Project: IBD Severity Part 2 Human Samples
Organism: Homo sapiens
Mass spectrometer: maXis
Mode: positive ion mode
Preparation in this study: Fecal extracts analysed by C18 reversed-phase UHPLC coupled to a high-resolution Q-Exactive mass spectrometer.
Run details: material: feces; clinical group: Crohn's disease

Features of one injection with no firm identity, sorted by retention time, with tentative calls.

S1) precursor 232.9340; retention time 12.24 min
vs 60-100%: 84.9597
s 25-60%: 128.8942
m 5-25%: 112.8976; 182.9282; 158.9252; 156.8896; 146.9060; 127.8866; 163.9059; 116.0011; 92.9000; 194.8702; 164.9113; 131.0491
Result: Likely inorganic or metal-containing ion.

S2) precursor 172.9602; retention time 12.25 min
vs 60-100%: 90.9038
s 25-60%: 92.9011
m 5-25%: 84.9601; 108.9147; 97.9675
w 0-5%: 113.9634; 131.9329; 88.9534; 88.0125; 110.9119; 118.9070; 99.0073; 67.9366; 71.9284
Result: Likely inorganic or metal-containing ion.

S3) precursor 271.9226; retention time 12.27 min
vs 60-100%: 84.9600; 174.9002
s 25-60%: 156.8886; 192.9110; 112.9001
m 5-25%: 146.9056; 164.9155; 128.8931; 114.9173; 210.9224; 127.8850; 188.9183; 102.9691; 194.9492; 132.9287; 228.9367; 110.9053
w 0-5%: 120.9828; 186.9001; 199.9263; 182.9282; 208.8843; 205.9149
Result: Likely inorganic or metal-containing ion.

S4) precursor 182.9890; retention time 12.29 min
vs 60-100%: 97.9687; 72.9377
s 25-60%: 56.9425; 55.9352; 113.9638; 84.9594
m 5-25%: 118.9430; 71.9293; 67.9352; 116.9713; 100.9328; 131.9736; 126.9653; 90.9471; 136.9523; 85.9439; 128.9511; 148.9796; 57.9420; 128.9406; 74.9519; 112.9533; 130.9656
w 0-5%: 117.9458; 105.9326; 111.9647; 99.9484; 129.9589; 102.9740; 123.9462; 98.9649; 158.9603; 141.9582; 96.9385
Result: Likely inorganic or metal-containing ion.

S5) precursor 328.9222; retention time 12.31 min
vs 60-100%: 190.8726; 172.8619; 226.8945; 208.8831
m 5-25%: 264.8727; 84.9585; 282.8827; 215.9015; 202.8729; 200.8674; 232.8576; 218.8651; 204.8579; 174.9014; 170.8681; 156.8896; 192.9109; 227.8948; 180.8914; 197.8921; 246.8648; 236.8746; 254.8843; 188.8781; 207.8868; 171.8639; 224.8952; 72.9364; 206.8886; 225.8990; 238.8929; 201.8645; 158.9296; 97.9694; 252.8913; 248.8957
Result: Likely inorganic or metal-containing ion.

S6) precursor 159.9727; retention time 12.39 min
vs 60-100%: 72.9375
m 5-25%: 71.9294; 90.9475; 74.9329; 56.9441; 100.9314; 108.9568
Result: Likely inorganic or metal-containing ion.

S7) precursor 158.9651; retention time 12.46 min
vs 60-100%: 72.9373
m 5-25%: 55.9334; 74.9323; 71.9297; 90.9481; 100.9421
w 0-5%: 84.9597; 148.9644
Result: Likely inorganic or metal-containing ion.
